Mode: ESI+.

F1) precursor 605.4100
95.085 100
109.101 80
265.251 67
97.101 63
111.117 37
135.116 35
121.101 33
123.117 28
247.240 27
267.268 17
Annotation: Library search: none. Tentative formulas, best first: C32H58N2NaO7+, score 0.40. By mass alone: 135.116 C10H15+, 123.117 C9H15+, 121.101 C9H13+, 111.117 C8H15+, 109.101 C8H13+, 97.101 C7H13+, 95.085 C7H11+. Eluted at 10.5 min.

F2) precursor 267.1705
98.984 100 H4O4P+ loss of C12H24
249.183 13
169.085 10
123.079 7 C8H11O+ loss of C4H17O3P
121.101 6 C9H13+ loss of C3H15O4P
95.085 6 C7H11+ loss of C5H17O4P
116.967 5
239.200 5
123.117 4 C9H15+ loss of C3H13O4P
109.101 4
Annotation: Likely Tributyl phosphate, CCCCOP(=O)(OCCCC)OCCCC or a close isomer (C12H27O4P, [M+H]+). Likely class: Organic phosphoric acids and derivatives. Eluted at 10.6 min.
Possible structures for C12H27O4P [M+H]+ (probability): Tributyl phosphate, CCCCOP(=O)(OCCCC)OCCCC 44%; none of these 56%

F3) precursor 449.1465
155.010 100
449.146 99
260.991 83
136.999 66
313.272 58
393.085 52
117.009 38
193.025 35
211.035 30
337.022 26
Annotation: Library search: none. Tentative formulas, best first: C19H31O8P2+, score 0.18. Neutral losses: C4H8 to 393.085. Eluted at 10.6 min.

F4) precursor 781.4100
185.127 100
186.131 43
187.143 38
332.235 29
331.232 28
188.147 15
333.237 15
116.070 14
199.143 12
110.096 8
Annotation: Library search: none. No confident formula. By mass alone: 116.070 C5H10NO2+, 110.096 C7H12N+. Eluted at 10.6 min.

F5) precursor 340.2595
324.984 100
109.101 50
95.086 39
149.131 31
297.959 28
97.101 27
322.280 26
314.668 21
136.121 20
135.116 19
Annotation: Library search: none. No confident formula. By mass alone: 149.131 C11H17+, 135.116 C10H15+, 109.101 C8H13+, 97.101 C7H13+, 95.086 C7H11+. Eluted at 10.8 min.

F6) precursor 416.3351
416.335 100 C23H46NO5+ (precursor)
145.049 21 C6H9O4+
144.101 10 C7H14NO2+
339.252 8 C20H35O4+ loss of C3H11NO
103.039 6 C4H7O3+
237.220 5 C16H29O+ loss of C7H17NO4
219.210 4 C16H27+ loss of C7H19NO5
357.262 2 C20H37O5+ loss of C3H9N
135.116 2 C10H15+
149.132 2 C11H17+
Annotation: Likely the lipid CAR 16:0;O (C23H45NO5, [M+H]+). Eluted at 11.4 min.

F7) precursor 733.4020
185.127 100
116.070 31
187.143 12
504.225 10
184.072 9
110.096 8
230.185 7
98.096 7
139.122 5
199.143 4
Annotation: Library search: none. No confident formula. By mass alone: 139.122 C8H15N2+, 116.070 C5H10NO2+, 110.096 C7H12N+, 98.096 C6H12N+. Eluted at 11.5 min.

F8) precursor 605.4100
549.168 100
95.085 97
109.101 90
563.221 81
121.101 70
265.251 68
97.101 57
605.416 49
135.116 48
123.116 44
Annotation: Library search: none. No confident formula. By mass alone: 135.116 C10H15+, 123.116 C9H15+, 121.101 C9H13+, 109.101 C8H13+, 97.101 C7H13+, 95.085 C7H11+. Eluted at 11.8 min.

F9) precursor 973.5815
375.170 100 C21H28O4P+
431.233 30
917.374 18
319.107 10 C17H20O4P+
861.334 6
243.149 5
639.377 4
528.674 4
159.154 4
161.972 4
Annotation: Best ion formula, uncertain: C58H87O8P2+. Eluted at 11.8 min.
Possible structures for C29H43O4P [2M+H]+ (probability): CC(C)(C)c1cc2c(c(C(C)(C)C)c1)OP(=O)(O)Oc1c(cc(C(C)(C)C)cc1C(C)(C)C)C2 30%; none of these 70%

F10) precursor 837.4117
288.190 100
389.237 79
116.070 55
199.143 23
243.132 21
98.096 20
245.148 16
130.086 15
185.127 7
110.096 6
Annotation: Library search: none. No confident formula. By mass alone: 130.086 C6H12NO2+, 116.070 C5H10NO2+, 110.096 C7H12N+, 98.096 C6H12N+. Eluted at 12.8 min.

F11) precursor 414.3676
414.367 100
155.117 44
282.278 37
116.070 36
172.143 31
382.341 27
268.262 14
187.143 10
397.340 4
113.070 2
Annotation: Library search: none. Tentative formulas, best first: C23H48N3O3+, score 0.68. If right, neutral C23H47N3O3, [M+H]+. Under C23H48N3O3+: fragments: 397.340 C23H45N2O3+, 382.341 C22H44N3O2+, 282.278 C18H36NO+, 268.262 C17H34NO+, 187.143 C9H19N2O2+, 172.143 C8H18N3O+, 155.117 C8H15N2O+, 116.070 C5H10NO2+, 113.070 C5H9N2O+. Eluted at 12.9 min.

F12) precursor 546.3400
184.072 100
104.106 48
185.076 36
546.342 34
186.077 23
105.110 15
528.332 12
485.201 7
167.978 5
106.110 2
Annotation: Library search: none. No confident formula. Neutral losses: H2O to 528.332. By mass alone: 104.106 C5H14NO+. Eluted at 13.0 min.

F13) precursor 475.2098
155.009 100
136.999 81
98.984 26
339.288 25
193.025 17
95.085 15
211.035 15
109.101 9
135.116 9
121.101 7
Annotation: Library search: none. Tentative formulas, best first: C24H36NaO6S+, score 0.22. By mass alone: 135.116 C10H15+, 121.101 C9H13+, 109.101 C8H13+, 95.085 C7H11+. Eluted at 13.0 min.

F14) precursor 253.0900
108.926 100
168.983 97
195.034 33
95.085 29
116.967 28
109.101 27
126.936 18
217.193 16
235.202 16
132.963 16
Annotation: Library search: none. No confident formula. By mass alone: 109.101 C8H13+, 95.085 C7H11+. Eluted at 13.3 min.

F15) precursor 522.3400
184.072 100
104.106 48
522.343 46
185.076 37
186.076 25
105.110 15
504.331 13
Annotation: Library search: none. No confident formula. Neutral losses: H2O to 504.331. By mass alone: 104.106 C5H14NO+. Eluted at 13.3 min.

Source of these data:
Organism: Mus musculus
Mass spectrometer: LTQ Orbitrap Velos
This injection: material: lung; time: 2 days; method: lipidomics LC-MS/MS positive mode, LTQ Orbitrap Velos
Study: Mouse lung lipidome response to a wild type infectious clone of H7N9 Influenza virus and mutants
